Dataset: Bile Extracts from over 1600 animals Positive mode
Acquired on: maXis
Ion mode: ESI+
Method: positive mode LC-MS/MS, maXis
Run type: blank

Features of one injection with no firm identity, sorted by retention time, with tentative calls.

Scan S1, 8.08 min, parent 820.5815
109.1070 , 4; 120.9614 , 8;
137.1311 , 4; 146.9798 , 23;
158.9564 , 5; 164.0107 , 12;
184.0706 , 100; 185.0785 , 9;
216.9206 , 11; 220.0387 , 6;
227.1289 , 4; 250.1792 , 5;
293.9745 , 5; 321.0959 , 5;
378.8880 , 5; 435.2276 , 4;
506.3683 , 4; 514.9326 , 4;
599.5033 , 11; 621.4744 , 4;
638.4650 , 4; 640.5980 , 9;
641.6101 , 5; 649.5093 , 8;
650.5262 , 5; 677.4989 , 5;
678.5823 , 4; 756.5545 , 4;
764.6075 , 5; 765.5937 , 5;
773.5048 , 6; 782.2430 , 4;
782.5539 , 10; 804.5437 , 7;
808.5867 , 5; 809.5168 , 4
Tentative composition C47H83NO8P+.

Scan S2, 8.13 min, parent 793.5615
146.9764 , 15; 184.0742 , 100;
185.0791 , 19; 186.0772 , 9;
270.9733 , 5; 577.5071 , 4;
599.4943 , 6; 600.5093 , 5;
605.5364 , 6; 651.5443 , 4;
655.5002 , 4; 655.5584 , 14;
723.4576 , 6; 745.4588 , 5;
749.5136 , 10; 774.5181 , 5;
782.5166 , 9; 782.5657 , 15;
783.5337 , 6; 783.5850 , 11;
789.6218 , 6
Tentative composition C45H79NO8P+.

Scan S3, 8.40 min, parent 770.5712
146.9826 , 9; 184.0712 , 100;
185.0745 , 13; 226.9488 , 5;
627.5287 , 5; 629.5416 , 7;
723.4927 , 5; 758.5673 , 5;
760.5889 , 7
Tentative composition C43H81NO8P+.
Annotated peaks: m/z 146.9826 C4H4O4P+; m/z 184.0712 C5H15NO4P+

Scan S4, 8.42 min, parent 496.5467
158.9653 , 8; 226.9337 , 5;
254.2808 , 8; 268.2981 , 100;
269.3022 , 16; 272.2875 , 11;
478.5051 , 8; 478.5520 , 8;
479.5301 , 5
Tentative formulas, best first: C33H70NO+ 0.11.

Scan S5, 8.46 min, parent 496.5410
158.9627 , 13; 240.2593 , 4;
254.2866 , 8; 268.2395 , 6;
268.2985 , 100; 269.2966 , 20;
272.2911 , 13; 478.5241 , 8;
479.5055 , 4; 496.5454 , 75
Tentative formulas, best first: C33H70NO+ 0.20.

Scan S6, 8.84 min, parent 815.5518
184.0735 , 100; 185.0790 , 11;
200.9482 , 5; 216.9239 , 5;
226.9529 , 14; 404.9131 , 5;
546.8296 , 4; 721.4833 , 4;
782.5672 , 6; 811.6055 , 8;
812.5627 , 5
Tentative composition C43H80N2O10P+. Confidence 0.52.
Annotated peaks: m/z 184.0735 C5H15NO4P+

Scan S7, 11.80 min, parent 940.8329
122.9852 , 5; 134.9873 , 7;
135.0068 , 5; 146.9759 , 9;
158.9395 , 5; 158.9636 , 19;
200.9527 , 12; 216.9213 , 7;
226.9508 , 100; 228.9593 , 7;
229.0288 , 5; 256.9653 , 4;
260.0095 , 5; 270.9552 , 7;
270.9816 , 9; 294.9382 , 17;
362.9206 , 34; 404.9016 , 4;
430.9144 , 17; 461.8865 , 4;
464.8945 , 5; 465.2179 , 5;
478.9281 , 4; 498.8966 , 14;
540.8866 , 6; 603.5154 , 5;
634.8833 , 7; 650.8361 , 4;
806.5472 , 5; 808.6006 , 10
Tentative composition C60H110NO6+. Much of the strong signal is not assigned to this ion.

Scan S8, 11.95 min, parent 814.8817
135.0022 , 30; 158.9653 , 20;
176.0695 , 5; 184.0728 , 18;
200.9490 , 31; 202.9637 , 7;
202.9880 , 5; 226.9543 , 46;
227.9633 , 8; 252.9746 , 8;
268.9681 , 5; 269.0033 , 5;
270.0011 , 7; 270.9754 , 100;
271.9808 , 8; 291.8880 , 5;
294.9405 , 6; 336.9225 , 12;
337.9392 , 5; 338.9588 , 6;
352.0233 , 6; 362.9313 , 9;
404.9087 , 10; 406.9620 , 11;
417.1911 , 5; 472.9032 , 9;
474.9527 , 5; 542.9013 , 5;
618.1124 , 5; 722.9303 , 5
Reads as salt cluster ion (C12H21N2O22PNa7K2+). Confidence 0.52.
